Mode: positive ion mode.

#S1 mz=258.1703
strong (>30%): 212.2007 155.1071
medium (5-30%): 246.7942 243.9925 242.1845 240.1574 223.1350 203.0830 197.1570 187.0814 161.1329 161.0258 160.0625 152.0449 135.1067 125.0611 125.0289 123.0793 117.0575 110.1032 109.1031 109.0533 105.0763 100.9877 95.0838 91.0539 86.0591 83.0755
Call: Ion formula probably C13H24NO4+. RT 3.2 min.

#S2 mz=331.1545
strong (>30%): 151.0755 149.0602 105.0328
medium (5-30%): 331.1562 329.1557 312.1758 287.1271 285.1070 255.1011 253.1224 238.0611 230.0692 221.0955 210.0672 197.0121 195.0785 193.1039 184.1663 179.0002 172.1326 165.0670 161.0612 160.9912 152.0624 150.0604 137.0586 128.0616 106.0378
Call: Ion formula probably C19H23O5+. Confidence 0.55. RT 3.1 min.
Peak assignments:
- 105.0328 C7H5O+
- 137.0586 C8H9O2+
- 149.0602 C9H9O2+
- 151.0755 C9H11O2+
- 152.0624 C12H8+•
- 210.0672 C14H10O2+•
- 221.0955 C16H13O+
- 253.1224 C17H17O2+ (C2H6O3 lost)
- 255.1011 C16H15O3+ (C3H8O2 lost)
- 287.1271 C17H19O4+ (C2H4O lost)
- 331.1562 precursor

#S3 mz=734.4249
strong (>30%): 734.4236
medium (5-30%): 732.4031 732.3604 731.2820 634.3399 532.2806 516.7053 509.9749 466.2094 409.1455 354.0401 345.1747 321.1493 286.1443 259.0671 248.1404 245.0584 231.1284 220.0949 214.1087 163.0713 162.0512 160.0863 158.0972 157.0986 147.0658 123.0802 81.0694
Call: By mass alone: 160.0863 C9H10N3+, 147.0658 C7H7N4+, 123.0802 C8H11O+, 81.0694 C6H9+. No formula scored well. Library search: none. RT 4.1 min.

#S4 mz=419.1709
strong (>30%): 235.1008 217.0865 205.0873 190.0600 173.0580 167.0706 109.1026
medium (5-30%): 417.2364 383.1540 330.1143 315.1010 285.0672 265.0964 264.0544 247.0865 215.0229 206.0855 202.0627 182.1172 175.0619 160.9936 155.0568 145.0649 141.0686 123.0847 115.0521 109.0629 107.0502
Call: Composition C22H27O8+; not identified further. RT 3.3 min.

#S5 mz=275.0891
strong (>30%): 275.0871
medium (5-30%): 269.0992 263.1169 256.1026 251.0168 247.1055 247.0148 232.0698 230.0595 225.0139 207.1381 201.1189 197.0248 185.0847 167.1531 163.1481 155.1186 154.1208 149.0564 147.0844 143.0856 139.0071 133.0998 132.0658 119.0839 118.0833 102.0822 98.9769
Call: By mass alone: 143.0856 C11H11+. No formula scored well. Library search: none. RT 3.7 min.

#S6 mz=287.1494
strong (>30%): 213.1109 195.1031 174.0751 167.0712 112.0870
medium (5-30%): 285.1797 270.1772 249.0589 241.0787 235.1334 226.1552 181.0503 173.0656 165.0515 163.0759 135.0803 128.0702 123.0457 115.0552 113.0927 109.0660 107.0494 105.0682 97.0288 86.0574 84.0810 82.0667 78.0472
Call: By mass alone: 135.0803 C9H11O+, 128.0702 C6H10NO2+, 112.0870 C5H10N3+, 84.0810 C5H10N+. No formula scored well. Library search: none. RT 2.9 min.

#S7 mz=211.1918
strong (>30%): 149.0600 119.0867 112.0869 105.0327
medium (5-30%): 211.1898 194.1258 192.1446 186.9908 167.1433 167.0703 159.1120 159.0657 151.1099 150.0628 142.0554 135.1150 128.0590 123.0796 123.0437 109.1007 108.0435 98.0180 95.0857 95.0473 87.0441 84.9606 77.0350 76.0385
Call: By mass alone: 112.0869 C5H10N3+. No formula scored well. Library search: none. RT 3.0 min.

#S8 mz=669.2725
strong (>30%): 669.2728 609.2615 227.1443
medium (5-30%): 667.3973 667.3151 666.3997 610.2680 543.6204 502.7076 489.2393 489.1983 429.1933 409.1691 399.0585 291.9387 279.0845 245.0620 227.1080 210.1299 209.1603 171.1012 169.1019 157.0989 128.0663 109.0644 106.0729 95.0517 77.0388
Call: By mass alone: 171.1012 C9H15O3+, 109.0644 C7H9O+, 77.0388 C6H5+. No formula scored well. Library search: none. RT 4.1 min.

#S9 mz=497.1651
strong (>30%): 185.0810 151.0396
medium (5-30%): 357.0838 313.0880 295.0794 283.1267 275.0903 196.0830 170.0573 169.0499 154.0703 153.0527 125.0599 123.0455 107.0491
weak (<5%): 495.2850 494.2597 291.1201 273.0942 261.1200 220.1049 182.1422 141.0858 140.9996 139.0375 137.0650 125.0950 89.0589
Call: Composition C23H29O12+; not identified further. A better scan would help confirm this. RT 3.1 min.

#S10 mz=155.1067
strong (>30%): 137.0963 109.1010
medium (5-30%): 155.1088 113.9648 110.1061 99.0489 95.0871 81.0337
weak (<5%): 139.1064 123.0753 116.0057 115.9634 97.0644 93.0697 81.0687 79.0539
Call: C9H15O2+; most likely C9H14O2 as [M+H]+. No structure assigned. A better scan would help confirm this. Confidence 0.91. RT 3.8 min.
Peak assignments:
- 79.0539 C6H7+ (C3H8O2 lost)
- 81.0337 C5H5O+ (C4H10O lost)
- 81.0687 C6H9+ (C3H6O2 lost)
- 93.0697 C7H9+ (C2H6O2 lost)
- 97.0644 C6H9O+ (C3H6O lost)
- 109.1010 C8H13+ (CH2O2 lost)
- 137.0963 C9H13O+ (H2O lost)
Candidates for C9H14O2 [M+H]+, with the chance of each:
- 4-methyl-2-propan-2-yl-2,3-dihydropyran-6-one, CC1=CC(=O)OC(C(C)C)C1: 0.34
- 2-nonen-4-olide, CCCCCC1C=CC(=O)O1: 0.14
- 2-butan-2-yl-2,3-dihydropyran-6-one, CCC(C)C1CC=CC(=O)O1: 0.03
- 2-butyl-3-methyl-2H-furan-5-one, CCCCC1OC(=O)C=C1C: 0.03
- 2-(3-methylcyclohexen-1-yl)acetic acid, CC1C=C(CC(=O)O)CCC1: 0.03
- not listed: 0.43

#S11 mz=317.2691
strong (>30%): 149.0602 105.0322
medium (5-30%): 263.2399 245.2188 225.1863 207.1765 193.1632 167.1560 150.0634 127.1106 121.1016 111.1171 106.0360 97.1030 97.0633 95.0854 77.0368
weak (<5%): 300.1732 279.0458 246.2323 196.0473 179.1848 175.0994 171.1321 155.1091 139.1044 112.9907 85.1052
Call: Ion formula probably C18H37O4+. RT 4.3 min.

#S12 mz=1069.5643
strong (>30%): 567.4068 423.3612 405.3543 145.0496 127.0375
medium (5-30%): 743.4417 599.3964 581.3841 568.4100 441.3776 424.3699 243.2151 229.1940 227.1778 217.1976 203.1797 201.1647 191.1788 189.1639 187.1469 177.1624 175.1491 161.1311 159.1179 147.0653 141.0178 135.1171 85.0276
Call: By mass alone: 147.0653 C6H11O4+, 145.0496 C6H9O4+, 141.0178 C6H5O4+. No formula scored well. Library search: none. RT 4.3 min.

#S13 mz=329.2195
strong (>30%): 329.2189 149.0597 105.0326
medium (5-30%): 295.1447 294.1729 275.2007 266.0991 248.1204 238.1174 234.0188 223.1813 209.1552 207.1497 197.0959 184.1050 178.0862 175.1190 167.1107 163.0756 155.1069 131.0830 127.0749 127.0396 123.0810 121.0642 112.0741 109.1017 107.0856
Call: Ion formula probably C15H29N4O4+. A better scan would help confirm this. Confidence 0.52. RT 2.9 min.
Peak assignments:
- 105.0326 C7H5O+
- 107.0856 C8H11+
- 109.1017 C8H13+
- 121.0642 C8H9O+
- 123.0810 C8H11O+
- 127.0396 C6H7O3+
- 127.0749 C7H11O2+
- 149.0597 C9H9O2+
- 155.1069 C9H15O2+
- 163.0756 C10H11O2+
- 175.1190 C6H15N4O2+
- 178.0862 C10H12NO2+
- 329.2189 precursor

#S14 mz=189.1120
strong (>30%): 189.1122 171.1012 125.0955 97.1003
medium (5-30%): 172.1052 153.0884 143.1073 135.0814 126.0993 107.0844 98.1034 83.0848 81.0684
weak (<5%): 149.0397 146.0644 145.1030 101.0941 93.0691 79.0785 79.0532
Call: Tentatively Azelaic acid, O=C(O)CCCCCCCC(=O)O (C9H16O4, [M+H]+). A better scan would help confirm this. Confidence 0.64. RT 3.0 min.
Peak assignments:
- 83.0848 C6H11+
- 93.0691 C7H9+ (C2H8O4 lost)
- 97.1003 C7H13+ (C2H4O4 lost)
- 107.0844 C8H11+ (CH6O4 lost)
- 125.0955 C8H13O+ (CH2O2 + H2O lost)
- 143.1073 C8H15O2+ (CH2O2 lost)
- 171.1012 C9H15O3+ (H2O lost)
- 189.1122 precursor
Candidates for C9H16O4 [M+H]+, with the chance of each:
- Azelaic acid, O=C(O)CCCCCCCC(=O)O: 0.64
- not listed: 0.36

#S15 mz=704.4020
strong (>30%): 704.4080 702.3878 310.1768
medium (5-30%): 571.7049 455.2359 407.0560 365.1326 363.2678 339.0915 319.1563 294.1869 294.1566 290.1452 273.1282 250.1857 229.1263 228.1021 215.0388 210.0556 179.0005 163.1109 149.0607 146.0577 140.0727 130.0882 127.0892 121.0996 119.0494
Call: By mass alone: 163.1109 C11H15O+. No formula scored well. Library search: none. RT 3.9 min.

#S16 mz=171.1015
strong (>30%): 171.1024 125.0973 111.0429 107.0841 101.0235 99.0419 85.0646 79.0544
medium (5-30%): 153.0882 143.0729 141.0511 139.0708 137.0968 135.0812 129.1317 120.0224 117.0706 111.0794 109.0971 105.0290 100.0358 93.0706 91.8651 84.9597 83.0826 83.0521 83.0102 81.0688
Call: Composition C9H15O3+; not identified further. A better scan would help confirm this. Confidence 0.97. RT 3.6 min.
Peak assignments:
- 79.0544 C6H7+ (C3H8O3 lost)
- 81.0688 C6H9+ (C3H6O3 lost)
- 85.0646 C5H9O+ (C4H6O2 lost)
- 101.0235 C4H5O3+ (C5H10 lost)
- 111.0429 C6H7O2+ (C3H8O lost)
- 111.0794 C7H11O+ (C2H4O2 lost)
- 117.0706 C9H9+ (3 H2O lost)
- 171.1024 precursor

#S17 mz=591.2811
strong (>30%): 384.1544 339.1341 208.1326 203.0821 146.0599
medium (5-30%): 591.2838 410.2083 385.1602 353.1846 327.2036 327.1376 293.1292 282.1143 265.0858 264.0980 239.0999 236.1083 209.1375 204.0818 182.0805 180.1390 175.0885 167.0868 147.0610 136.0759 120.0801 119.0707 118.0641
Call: Ion formula probably C32H39N4O7+. Confidence 0.54. RT 4.0 min.
Peak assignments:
- 118.0641 C8H8N+
- 119.0707 C5H11O3+
- 120.0801 C8H10N+
- 136.0759 C8H10NO+
- 146.0599 C9H8NO+
- 182.0805 C9H12NO3+
- 208.1326 C12H18NO2+
- 264.0980 C12H14N3O4+
- 265.0858 C17H13O3+
- 282.1143 C20H14N2+•
- 327.1376 C23H19O2+
- 327.2036 C17H29NO5+•
- 353.1846 C21H25N2O3+
- 384.1544 C20H22N3O5+
- 591.2838 precursor

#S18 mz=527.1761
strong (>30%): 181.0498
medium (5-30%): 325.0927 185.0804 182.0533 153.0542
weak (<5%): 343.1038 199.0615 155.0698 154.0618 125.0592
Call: Tentatively COc1cc(C(=O)OCC2OC(Oc3cc(OC)c(OC)c(OC)c3)C(O)C(O)C2O)cc(OC)c1O or a related isomer (C24H30O13, [M+H]+). Likely class: Tannins. Confidence 0.53. RT 3.0 min.
Peak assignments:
- 125.0592 C7H9O2+
- 153.0542 C8H9O3+
- 181.0498 C9H9O4+
- 185.0804 C9H13O4+
Candidates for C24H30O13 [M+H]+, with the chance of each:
- COc1cc(C(=O)OCC2OC(Oc3cc(OC)c(OC)c(OC)c3)C(O)C(O)C2O)cc(OC)c1O: 0.12
- COc1cc(OC)c(OC2OC(COC(=O)c3cc(OC)c(O)c(OC)c3)C(O)C(O)C2O)c(OC)c1 (in silico): 0.04
- not listed: 0.84

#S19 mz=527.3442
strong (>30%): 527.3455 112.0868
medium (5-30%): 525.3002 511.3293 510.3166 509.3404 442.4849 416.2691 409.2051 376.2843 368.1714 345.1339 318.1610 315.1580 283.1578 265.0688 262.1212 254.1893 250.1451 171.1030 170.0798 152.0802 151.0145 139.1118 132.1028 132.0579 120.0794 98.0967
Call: Precursor loses NH3 to 510.3166. By mass alone: 139.1118 C9H15O+, 112.0868 C5H10N3+. No formula scored well. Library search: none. RT 3.3 min.

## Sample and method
Organism or sample type: Homo sapiens
Acquired on: maXis
Preparation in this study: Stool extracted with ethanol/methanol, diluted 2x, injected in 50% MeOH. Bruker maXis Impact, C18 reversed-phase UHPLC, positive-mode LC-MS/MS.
Extract: 90% EtOH
Clinical group: born by C-section
Material: stool
Treatment: antibiotic use within <6 months
Title: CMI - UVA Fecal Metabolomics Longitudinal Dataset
